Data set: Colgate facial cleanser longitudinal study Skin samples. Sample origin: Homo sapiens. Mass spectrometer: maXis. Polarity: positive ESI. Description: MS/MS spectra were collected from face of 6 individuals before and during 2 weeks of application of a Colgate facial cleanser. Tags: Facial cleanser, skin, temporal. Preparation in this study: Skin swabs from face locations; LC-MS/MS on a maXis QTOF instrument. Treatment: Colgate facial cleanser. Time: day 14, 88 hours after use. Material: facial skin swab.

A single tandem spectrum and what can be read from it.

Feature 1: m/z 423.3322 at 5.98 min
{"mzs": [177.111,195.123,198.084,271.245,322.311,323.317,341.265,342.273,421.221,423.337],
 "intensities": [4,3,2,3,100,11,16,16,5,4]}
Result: Ion formula probably C22H47O7+. A better scan would help confirm this.
